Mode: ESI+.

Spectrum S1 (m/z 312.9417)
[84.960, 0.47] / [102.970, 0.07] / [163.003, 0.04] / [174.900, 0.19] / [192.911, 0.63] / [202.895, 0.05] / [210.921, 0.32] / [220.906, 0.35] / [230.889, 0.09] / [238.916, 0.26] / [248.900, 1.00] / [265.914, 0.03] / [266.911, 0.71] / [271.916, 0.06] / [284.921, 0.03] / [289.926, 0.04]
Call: Likely inorganic or metal-containing ion. Estimated probability 0.80. It comes off at 12.0 min.

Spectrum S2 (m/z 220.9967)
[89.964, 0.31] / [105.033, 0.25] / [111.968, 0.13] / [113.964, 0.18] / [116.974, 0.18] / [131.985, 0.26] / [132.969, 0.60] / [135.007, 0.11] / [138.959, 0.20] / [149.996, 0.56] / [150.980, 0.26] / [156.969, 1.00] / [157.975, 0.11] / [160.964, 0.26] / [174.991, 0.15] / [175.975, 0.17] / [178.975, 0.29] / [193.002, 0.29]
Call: Likely inorganic or metal-containing ion. Estimated probability 0.80. It comes off at 12.0 min.

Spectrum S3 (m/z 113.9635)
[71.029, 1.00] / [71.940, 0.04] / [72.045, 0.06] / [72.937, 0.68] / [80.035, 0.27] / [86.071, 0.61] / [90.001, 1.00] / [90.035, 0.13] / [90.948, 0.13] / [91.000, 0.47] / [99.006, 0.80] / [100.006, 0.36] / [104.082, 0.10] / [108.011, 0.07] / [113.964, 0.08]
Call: Unknown. It comes off at 11.9 min.

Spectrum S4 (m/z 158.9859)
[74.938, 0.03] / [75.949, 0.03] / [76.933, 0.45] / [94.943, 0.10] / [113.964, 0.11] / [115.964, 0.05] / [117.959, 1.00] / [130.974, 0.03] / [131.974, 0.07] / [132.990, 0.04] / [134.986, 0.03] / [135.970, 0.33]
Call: Likely inorganic or metal-containing ion. Estimated probability 0.80. It comes off at 11.9 min.

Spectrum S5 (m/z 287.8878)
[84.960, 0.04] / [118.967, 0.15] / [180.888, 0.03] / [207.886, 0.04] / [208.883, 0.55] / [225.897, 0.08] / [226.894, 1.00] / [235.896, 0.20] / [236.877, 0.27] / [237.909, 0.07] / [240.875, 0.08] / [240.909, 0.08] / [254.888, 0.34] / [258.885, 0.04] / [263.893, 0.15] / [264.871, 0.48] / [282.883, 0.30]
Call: Likely inorganic or metal-containing ion. Estimated probability 0.80. It comes off at 11.9 min.

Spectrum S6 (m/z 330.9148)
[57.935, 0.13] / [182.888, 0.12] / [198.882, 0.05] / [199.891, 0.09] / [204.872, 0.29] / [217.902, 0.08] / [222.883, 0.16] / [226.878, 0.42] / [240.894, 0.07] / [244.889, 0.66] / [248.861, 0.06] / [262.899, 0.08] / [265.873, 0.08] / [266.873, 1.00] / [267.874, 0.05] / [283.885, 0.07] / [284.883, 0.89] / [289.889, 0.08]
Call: Likely inorganic or metal-containing ion. Estimated probability 0.80. It comes off at 11.9 min.

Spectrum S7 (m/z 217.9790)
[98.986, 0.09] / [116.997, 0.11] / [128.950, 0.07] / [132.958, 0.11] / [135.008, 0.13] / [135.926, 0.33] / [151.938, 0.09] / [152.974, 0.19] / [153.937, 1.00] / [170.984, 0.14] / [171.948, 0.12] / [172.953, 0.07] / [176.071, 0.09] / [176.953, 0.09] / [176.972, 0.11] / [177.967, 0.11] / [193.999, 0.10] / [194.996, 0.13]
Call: Likely inorganic or metal-containing ion. Estimated probability 0.80. It comes off at 12.0 min.

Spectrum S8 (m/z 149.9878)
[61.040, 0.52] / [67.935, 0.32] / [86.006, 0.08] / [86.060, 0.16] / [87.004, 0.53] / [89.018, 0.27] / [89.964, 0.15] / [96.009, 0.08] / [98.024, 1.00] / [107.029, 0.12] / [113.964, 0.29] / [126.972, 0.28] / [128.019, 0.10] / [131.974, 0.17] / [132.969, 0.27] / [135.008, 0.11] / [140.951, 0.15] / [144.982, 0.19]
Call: Likely inorganic or metal-containing ion. A better scan would help confirm this. Estimated probability 0.78. It comes off at 12.0 min.

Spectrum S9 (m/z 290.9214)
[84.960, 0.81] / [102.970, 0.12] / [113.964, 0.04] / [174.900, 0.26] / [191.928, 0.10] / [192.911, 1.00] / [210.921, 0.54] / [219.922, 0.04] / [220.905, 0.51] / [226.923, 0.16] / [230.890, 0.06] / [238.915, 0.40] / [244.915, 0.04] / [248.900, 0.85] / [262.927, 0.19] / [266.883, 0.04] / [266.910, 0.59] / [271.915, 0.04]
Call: Likely inorganic or metal-containing ion. Estimated probability 0.80. It comes off at 12.0 min.

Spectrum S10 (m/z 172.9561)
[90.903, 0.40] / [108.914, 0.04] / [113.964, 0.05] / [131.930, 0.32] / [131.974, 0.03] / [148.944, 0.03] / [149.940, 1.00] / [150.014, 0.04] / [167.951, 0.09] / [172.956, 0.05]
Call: Likely inorganic or metal-containing ion. Estimated probability 0.80. It comes off at 11.9 min.

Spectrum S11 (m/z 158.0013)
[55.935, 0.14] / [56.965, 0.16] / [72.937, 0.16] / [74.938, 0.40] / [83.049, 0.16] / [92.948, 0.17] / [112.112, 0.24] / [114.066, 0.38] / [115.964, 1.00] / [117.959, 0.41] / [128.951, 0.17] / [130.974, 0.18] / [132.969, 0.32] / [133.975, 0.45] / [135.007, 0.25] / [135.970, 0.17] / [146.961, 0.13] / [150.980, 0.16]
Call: Likely inorganic or metal-containing ion. Estimated probability 0.80. It comes off at 12.0 min.

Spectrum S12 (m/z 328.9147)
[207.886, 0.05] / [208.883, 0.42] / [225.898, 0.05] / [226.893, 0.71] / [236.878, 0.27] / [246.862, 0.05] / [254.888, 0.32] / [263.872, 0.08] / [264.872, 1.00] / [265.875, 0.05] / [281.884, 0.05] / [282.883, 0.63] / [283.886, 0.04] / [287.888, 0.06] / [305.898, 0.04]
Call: Likely inorganic or metal-containing ion. Estimated probability 0.80. It comes off at 11.9 min.

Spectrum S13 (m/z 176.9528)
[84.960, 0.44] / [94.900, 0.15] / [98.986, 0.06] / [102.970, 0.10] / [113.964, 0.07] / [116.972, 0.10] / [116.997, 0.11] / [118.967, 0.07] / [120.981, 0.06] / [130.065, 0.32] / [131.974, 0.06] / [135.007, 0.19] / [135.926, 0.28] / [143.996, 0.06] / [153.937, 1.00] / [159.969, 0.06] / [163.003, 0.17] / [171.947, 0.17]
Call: Likely inorganic or metal-containing ion. Estimated probability 0.80. It comes off at 11.9 min.

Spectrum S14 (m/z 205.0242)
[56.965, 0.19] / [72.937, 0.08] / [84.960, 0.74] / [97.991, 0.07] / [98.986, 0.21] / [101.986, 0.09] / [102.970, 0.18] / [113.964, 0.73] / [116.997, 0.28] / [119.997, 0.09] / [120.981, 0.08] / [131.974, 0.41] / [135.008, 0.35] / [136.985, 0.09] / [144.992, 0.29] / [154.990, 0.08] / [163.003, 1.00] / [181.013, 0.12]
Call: Likely inorganic or metal-containing ion. Estimated probability 0.80. It comes off at 12.0 min.

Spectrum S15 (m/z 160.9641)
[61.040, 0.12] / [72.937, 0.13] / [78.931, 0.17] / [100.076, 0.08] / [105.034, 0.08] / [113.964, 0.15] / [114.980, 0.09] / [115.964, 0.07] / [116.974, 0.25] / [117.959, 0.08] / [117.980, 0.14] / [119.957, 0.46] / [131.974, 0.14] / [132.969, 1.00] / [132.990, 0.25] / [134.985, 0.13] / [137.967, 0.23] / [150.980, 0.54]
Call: Likely inorganic or metal-containing ion. Estimated probability 0.80. It comes off at 11.9 min.

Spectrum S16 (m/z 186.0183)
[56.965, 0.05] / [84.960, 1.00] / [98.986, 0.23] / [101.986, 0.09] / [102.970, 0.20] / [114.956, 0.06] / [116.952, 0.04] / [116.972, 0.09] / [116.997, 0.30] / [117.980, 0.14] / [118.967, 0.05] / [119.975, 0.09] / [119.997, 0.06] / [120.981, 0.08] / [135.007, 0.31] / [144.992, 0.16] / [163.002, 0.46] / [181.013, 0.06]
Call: Likely inorganic or metal-containing ion. Estimated probability 0.80. It comes off at 12.0 min.

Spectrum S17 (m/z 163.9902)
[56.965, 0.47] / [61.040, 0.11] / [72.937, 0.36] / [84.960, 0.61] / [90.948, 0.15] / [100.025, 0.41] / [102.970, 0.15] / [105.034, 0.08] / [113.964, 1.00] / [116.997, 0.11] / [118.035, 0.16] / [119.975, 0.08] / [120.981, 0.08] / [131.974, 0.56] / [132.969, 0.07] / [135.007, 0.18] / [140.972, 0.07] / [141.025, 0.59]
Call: Likely inorganic or metal-containing ion. Estimated probability 0.80. It comes off at 12.0 min.

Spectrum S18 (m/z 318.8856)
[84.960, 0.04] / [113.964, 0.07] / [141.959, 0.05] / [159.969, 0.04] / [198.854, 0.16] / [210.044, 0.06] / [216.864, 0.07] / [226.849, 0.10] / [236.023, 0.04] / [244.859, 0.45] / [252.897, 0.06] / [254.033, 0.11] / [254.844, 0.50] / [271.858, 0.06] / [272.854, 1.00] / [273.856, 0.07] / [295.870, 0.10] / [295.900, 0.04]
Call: Likely inorganic or metal-containing ion. Estimated probability 0.80. It comes off at 12.0 min.

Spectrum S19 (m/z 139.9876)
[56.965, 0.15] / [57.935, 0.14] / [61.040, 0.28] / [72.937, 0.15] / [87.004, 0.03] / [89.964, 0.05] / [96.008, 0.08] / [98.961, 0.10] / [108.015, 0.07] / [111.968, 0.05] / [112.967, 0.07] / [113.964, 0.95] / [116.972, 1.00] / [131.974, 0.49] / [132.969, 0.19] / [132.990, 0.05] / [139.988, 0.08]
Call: Likely inorganic or metal-containing ion. Estimated probability 0.80. It comes off at 11.9 min.

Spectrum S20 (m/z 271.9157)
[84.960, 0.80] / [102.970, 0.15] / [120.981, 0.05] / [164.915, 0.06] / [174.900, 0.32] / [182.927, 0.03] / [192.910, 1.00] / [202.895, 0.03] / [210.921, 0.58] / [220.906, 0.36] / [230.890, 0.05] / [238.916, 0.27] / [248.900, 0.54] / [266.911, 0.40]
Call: Likely inorganic or metal-containing ion. Estimated probability 0.80. It comes off at 12.0 min.

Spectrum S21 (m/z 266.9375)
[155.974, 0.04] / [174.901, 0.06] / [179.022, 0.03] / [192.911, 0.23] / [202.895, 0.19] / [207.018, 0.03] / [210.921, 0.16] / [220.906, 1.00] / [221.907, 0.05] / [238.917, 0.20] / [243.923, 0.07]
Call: Likely inorganic or metal-containing ion. Estimated probability 0.80. It comes off at 12.0 min.

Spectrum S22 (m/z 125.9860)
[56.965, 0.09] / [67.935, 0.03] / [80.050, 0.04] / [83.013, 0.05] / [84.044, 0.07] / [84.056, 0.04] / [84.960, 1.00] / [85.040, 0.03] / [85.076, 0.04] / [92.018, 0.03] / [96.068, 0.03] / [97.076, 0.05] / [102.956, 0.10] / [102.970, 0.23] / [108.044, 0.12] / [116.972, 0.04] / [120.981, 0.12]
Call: Likely calcium adduct ion: CaC3H4NO2+. Estimated probability 0.65. It comes off at 11.9 min.

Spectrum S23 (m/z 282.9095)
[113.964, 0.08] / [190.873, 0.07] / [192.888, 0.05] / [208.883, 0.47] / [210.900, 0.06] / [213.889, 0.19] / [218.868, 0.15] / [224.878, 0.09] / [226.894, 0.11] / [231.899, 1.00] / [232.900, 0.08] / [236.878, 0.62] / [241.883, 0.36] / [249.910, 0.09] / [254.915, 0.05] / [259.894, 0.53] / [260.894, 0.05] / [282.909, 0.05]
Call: Likely inorganic or metal-containing ion. Estimated probability 0.80. It comes off at 11.9 min.

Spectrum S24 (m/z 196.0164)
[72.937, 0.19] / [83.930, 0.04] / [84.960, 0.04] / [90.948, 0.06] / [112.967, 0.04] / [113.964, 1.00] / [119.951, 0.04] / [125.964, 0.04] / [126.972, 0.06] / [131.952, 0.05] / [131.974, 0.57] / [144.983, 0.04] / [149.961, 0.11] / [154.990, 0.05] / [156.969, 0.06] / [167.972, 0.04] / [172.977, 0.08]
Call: Likely inorganic or metal-containing ion. Estimated probability 0.80. It comes off at 11.9 min.

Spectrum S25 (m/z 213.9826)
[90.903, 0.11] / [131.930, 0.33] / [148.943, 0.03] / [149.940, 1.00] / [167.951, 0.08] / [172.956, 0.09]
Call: Likely inorganic or metal-containing ion. Estimated probability 0.80. It comes off at 11.9 min.

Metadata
Organism: Homo sapiens
MS platform: Q Exactive
Clinical group: no diabetes, overweight
Material: urine
Method: C18 RP-UHPLC, positive mode, Q Exactive
Title: IIN - Seed Urine Data
MassIVE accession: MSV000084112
